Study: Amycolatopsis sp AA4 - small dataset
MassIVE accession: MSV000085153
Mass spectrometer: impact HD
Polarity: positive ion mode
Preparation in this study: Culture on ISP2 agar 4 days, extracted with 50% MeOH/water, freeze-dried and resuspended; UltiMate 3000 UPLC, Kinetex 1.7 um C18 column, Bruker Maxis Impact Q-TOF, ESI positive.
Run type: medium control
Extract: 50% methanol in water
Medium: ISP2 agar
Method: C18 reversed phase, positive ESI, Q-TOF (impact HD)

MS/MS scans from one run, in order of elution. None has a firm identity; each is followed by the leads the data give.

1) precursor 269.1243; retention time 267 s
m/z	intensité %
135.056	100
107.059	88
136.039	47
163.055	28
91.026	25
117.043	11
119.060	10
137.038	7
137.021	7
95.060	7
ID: Small ions: 119.060 C7H7N2+, 95.060 C5H7N2+. Tentative formulas, best first: C11H17N4O4+ 0.17. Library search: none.

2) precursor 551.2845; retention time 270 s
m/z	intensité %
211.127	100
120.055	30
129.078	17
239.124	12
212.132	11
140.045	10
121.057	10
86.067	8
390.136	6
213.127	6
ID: Small ions: 140.045 C5H6N3O2+. No confident formula. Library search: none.

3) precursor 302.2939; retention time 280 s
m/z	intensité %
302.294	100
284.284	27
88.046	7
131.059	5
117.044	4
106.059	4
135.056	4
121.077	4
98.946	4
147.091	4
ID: Neutral losses: H2O to 284.284. No confident formula. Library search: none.

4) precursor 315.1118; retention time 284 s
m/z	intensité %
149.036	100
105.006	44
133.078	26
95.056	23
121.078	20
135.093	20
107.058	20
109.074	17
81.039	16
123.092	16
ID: Small ions: 123.092 C7H11N2+. No confident formula. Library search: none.

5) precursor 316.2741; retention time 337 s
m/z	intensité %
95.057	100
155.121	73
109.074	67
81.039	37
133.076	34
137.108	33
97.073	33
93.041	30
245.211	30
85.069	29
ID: Small ions: 137.108 C8H13N2+, 133.076 C8H9N2+. No confident formula. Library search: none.

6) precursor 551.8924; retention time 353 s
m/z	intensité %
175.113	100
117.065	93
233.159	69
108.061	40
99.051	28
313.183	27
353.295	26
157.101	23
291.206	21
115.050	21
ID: Small ions: 157.101 C12H13+, 115.050 C4H7N2O2+. No confident formula. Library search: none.

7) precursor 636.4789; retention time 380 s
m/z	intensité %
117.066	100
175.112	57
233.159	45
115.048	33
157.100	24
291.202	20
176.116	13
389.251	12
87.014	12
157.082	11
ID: Small ions: 117.066 C4H9N2O2+. No confident formula. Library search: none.

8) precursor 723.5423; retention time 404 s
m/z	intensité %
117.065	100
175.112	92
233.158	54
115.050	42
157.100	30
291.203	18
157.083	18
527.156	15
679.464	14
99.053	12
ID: Small ions: 115.050 C4H7N2O2+. No confident formula. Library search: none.

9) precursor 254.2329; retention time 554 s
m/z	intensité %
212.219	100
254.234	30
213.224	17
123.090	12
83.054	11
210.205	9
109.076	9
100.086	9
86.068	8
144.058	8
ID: Small ions: 109.076 C6H9N2+, 100.086 C4H10N3+. No confident formula. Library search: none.
